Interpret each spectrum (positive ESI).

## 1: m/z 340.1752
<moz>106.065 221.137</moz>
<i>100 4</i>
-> Ion formula C17H26NO6+; adduct and structure open. A better scan would help confirm this.
Peak assignments: m/z 106.065 C7H8N+

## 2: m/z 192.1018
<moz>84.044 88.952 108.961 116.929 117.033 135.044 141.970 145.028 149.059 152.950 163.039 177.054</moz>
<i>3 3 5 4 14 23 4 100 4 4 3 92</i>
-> Best ion formula, uncertain: C11H14NO2+. A better scan would help confirm this. Much of the strong signal is not assigned to this ion.

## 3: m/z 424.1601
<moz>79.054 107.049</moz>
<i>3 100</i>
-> Best ion formula, uncertain: C20H26NO9+.
Structure candidates for C20H22O9 [M+NH4]+, most likely first: omega-Salicoyisalicin, O=C(OCc1ccccc1OC1OC(CO)C(O)C(O)C1O)c1ccccc1O, p=0.05; O=C(OCc1ccccc1OC1OC(CO)C(O)C(O)C1O)c1ccc(O)cc1, p=0.05; something else, p=0.90
Peak assignments: m/z 107.049 C7H7O+

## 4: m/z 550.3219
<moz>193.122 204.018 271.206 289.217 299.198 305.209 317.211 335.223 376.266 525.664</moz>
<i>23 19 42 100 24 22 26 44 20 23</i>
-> Ion C26H48NO11+, likely [M+NH4]+ of C26H44O11; structure open.

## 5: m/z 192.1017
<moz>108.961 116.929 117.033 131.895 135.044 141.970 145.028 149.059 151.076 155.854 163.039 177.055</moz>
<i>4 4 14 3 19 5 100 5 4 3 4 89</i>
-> Best ion formula, uncertain: C11H14NO2+. A better scan would help confirm this. Much of the strong signal is not assigned to this ion.

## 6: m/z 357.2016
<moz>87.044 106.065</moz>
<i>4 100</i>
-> Best ion formula, uncertain: C17H29N2O6+.
Peak assignments: m/z 87.044 C4H7O2+; m/z 106.065 C7H8N+

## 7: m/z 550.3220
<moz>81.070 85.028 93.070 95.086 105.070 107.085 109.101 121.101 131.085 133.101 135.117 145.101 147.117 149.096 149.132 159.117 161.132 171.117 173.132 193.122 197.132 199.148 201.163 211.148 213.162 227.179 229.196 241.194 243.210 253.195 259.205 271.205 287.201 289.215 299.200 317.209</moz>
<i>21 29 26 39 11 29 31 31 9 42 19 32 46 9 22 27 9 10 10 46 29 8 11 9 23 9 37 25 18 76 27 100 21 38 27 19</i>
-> Ion C26H48NO11+, likely [M+NH4]+ of C26H44O11; structure open.
Peak assignments: m/z 81.070 C6H9+; m/z 85.028 C4H5O2+; m/z 93.070 C7H9+; m/z 95.086 C7H11+; m/z 105.070 C8H9+; m/z 107.085 C8H11+; m/z 109.101 C8H13+; m/z 121.101 C9H13+; m/z 131.085 C10H11+; m/z 133.101 C10H13+; m/z 135.117 C10H15+; m/z 145.101 C11H13+; m/z 147.117 C11H15+; m/z 149.096 C10H13O+; m/z 149.132 C11H17+; m/z 159.117 C12H15+; m/z 161.132 C12H17+; m/z 171.117 C13H15+; m/z 173.132 C13H17+; m/z 193.122 C12H17O2+; m/z 197.132 C15H17+; m/z 199.148 C15H19+; m/z 201.163 C15H21+; m/z 211.148 C16H19+; m/z 227.179 C17H23+; m/z 229.196 C17H25+; m/z 243.210 C18H27+; m/z 253.195 C19H25+; m/z 259.205 C18H27O+; m/z 271.205 C19H27O+; m/z 287.201 C19H27O2+; m/z 299.200 C20H27O2+

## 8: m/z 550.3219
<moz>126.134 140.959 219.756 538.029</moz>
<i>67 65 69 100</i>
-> Ion formula C26H48NO11+; adduct and structure open. A better scan would help confirm this. Much of the strong signal is not assigned to this ion.

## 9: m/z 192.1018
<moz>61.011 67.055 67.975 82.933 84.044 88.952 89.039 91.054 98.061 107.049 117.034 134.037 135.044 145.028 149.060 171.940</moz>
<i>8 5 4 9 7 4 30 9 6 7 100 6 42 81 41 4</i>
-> Best ion formula, uncertain: C11H14NO2+.
Peak assignments: m/z 67.055 C5H7+; m/z 84.044 C4H6NO+; m/z 89.039 C7H5+; m/z 91.054 C7H7+; m/z 98.061 C5H8NO+; m/z 107.049 C7H7O+; m/z 117.034 C8H5O+; m/z 135.044 C8H7O2+; m/z 149.060 C9H9O2+

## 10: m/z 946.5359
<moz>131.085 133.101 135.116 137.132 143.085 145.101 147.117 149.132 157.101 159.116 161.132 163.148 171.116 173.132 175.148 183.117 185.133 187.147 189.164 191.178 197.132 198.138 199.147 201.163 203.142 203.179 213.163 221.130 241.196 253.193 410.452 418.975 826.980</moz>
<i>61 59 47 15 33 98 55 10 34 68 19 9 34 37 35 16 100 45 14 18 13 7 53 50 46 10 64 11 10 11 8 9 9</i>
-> Best ion formula, uncertain: C47H80NO18+.
Peak assignments: m/z 131.085 C10H11+; m/z 133.101 C10H13+; m/z 135.116 C10H15+; m/z 137.132 C10H17+; m/z 143.085 C11H11+; m/z 145.101 C11H13+; m/z 147.117 C11H15+; m/z 149.132 C11H17+; m/z 157.101 C12H13+; m/z 159.116 C12H15+; m/z 161.132 C12H17+; m/z 163.148 C12H19+; m/z 171.116 C13H15+; m/z 173.132 C13H17+; m/z 175.148 C13H19+; m/z 183.117 C14H15+; m/z 185.133 C14H17+; m/z 189.164 C14H21+; m/z 197.132 C15H17+; m/z 199.147 C15H19+; m/z 201.163 C15H21+; m/z 203.142 C14H19O+; m/z 203.179 C15H23+; m/z 213.163 C16H21+

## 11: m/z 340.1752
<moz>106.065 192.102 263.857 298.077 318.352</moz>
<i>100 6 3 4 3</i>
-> Ion formula C17H26NO6+; adduct and structure open. A better scan would help confirm this.
Peak assignments: m/z 106.065 C7H8N+; m/z 192.102 C11H14NO2+

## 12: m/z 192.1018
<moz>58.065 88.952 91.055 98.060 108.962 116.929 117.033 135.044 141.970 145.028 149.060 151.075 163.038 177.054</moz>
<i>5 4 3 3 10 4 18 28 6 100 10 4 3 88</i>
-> Best ion formula, uncertain: C11H14NO2+. A better scan would help confirm this. Much of the strong signal is not assigned to this ion.

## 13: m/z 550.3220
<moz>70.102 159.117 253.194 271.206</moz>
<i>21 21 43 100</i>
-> Ion C26H48NO11+, likely [M+NH4]+ of C26H44O11; structure open. A better scan would help confirm this.
Peak assignments: m/z 159.117 C12H15+; m/z 253.194 C19H25+; m/z 271.206 C19H27O+

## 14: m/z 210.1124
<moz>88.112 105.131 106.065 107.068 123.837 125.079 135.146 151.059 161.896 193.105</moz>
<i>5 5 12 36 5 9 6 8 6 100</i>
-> Best ion formula, uncertain: C11H16NO3+. Another ion of the same compound would help confirm this. Much of the strong signal is not assigned to this ion.

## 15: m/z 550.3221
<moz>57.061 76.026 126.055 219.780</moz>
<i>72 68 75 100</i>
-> Ion formula C26H48NO11+; adduct and structure open. A better scan would help confirm this. Much of the strong signal is not assigned to this ion.

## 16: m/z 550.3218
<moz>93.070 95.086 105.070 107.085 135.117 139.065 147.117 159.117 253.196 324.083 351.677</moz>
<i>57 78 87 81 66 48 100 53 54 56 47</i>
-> Ion C26H48NO11+, likely [M+NH4]+ of C26H44O11; structure open. A better scan would help confirm this.
Peak assignments: m/z 93.070 C7H9+; m/z 95.086 C7H11+; m/z 105.070 C8H9+; m/z 107.085 C8H11+; m/z 135.117 C10H15+; m/z 147.117 C11H15+; m/z 159.117 C12H15+
